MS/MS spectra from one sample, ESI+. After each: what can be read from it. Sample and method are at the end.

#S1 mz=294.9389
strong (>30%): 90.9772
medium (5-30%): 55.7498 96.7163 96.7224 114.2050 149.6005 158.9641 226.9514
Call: Likely inorganic or metal-containing ion. Observed at 15.3 min.

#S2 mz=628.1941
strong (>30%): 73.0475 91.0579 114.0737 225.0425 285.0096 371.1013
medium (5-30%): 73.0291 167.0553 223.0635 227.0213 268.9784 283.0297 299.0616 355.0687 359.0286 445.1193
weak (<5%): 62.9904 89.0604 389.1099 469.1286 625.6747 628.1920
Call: Likely siloxane background ion. Observed at 14.9 min.

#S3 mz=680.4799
strong (>30%): 57.0707 [C4H9+] 327.0789 [C18H16O4P+] 439.2044 [C26H32O4P+] 495.2662 [C30H40O4P+] 663.4527
medium (5-30%): 147.1165 [C11H15+] 251.0461 383.1407 [C22H24O4P+] 533.7050 551.3270
Call: Likely Tris(2,4-di-tert-butylphenyl)phosphate, CC(C)(C)c1ccc(OP(=O)(Oc2ccc(C(C)(C)C)cc2C(C)(C)C)Oc2ccc(C(C)(C)C)cc2C(C)(C)C)c(C(C)(C)C)c1 (C42H63O4P, [M+NH4]+). Observed at 14.6 min.
Possible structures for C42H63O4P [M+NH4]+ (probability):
Tris(2,4-di-tert-butylphenyl)phosphate, CC(C)(C)c1ccc(OP(=O)(Oc2ccc(C(C)(C)C)cc2C(C)(C)C)Oc2ccc(C(C)(C)C)cc2C(C)(C)C)c(C(C)(C)C)c1 (0.73)
other (0.27)

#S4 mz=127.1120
strong (>30%): 57.0343 [C3H5O+ (loss of C5H10)]
medium (5-30%): 127.1121 [C8H15O+ precursor]
weak (<5%): 109.0773
Call: Ion formula probably C8H15O+. This scan alone may not settle the call. Observed at 14.6 min.
Possible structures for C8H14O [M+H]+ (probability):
2-ethyl-2-hexenal, CCCC=C(C=O)CC (0.19)
other (0.81)

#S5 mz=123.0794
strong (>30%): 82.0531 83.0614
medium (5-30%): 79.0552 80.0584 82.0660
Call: Small ions: 83.0614 C4H7N2+, 82.0660 C5H8N+, 79.0552 C6H7+. Observed at 15.3 min.

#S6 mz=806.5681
strong (>30%): 86.0971 [C5H12N+] 184.0734 [C5H15NO4P+]
medium (5-30%): 60.0816 [C3H10N+] 71.0737 125.0001 [C2H6O4P+] 146.9819 806.5638 [C46H81NO8P+ precursor]
weak (<5%): 55.0552 56.0503 57.0707 67.0551 [C5H7+] 69.0707 81.0706 95.0862 98.9847 104.1076
Call: Probably PC 38:6, C46H80NO8P, as [M+H]+. Observed at 14.9 min.

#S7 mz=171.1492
strong (>30%): 72.0452 [C3H6NO+ (loss of C6H13N)] 89.0715 [C3H9N2O+ (loss of C6H10)] 171.1493 [C9H19N2O+ precursor]
medium (5-30%): 55.0551 [C4H7+] 83.0863 [C6H11+ (loss of C3H8N2O)]
weak (<5%): 72.9379 93.0530
Call: Ion C9H19N2O+, likely [M+H]+ of C9H18N2O; structure open. Observed at 14.6 min.
Possible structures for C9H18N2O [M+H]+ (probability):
3-Cyclohexyl-1,1-dimethylurea, CN(C)C(=O)NC1CCCCC1 (0.28)
other (0.72)

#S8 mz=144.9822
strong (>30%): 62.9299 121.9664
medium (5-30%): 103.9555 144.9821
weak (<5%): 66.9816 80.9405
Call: Likely inorganic or metal-containing ion. Observed at 15.2 min.

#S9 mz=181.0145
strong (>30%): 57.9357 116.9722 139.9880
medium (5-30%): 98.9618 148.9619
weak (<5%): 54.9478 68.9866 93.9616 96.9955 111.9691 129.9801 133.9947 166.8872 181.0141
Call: Likely inorganic or metal-containing ion. Observed at 15.2 min.

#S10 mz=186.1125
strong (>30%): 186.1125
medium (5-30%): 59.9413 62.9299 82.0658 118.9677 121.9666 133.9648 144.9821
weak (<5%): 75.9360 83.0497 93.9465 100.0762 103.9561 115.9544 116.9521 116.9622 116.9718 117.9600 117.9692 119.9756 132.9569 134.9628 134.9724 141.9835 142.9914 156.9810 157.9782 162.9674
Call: Likely inorganic or metal-containing ion. Observed at 14.5 min.

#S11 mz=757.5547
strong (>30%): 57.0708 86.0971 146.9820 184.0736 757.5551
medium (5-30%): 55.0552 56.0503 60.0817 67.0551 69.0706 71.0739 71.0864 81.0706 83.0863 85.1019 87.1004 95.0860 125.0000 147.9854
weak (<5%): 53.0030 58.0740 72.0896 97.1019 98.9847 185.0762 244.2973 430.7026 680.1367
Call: Probably PC 34:3, C42H78NO8P, as [M+H]+. What was isolated is the M+1 isotope of that ion. Observed at 14.5 min.

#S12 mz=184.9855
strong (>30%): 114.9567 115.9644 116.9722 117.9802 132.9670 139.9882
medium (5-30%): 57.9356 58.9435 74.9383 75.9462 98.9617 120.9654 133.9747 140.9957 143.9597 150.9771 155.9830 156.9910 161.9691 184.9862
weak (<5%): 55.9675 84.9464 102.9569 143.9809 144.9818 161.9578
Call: Likely inorganic or metal-containing ion. Observed at 15.2 min.

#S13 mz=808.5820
strong (>30%): 86.0971 [C5H12N+] 146.9819 [C2H5NaO4P+] 184.0734
medium (5-30%): 55.0552 [C4H7+] 56.0504 [C3H6N+] 57.0707 [C4H9+] 60.0816 [C3H10N+] 67.0550 [C5H7+] 69.0705 [C5H9+] 71.0737 71.0862 [C5H11+] 81.0706 [C6H9+] 95.0860 [C7H11+] 109.1018 [C8H13+] 125.0000 185.0769 808.5820 [C44H84NNaO8P+ precursor]
weak (<5%): 79.0549 [C6H7+] 83.0864 [C6H11+] 85.1020 91.0551 93.0706 97.1018 104.1077 123.1173
Call: Ion formula probably C44H84NNaO8P+. Class: Glycerophospholipids. Observed at 14.9 min.

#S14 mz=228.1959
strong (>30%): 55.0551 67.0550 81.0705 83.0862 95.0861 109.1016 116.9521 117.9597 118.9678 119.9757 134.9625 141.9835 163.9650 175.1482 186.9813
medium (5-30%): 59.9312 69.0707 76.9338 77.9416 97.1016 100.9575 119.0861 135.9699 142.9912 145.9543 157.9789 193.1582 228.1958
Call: Ion formula probably C13H26NO2+. Much of the strong signal is not assigned to this ion. Observed at 14.6 min.

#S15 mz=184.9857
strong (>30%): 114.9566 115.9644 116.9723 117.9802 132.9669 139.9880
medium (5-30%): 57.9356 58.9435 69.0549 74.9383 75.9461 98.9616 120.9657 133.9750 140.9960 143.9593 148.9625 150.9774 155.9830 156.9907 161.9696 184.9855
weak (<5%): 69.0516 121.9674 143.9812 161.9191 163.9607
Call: Likely inorganic or metal-containing ion. Observed at 14.7 min.

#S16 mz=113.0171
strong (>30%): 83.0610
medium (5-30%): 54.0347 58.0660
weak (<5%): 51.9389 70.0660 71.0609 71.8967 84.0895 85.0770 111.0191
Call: Small ions: 54.0347 C3H4N+. Observed at 14.7 min.

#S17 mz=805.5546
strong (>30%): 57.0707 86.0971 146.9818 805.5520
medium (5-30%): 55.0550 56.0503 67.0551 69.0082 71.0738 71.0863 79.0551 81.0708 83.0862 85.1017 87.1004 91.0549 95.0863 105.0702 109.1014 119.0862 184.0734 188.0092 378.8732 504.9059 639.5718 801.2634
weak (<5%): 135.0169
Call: Probably PC 36:4, C44H80NO8P, as [M+Na]+. What was isolated is the M+1 isotope of that ion. Observed at 14.8 min.

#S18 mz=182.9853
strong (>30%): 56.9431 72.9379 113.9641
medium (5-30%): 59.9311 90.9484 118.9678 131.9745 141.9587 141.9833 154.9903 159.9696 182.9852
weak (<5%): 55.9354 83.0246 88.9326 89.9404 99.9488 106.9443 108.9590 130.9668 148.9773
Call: Likely inorganic or metal-containing ion. Observed at 14.7 min.

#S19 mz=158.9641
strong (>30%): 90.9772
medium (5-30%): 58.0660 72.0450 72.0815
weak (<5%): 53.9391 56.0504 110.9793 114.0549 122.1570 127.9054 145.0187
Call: No annotation. Observed at 15.1 min.

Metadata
Organism or sample type: Mus musculus domesticus
MS platform: Q Exactive
Material: serum
Dataset: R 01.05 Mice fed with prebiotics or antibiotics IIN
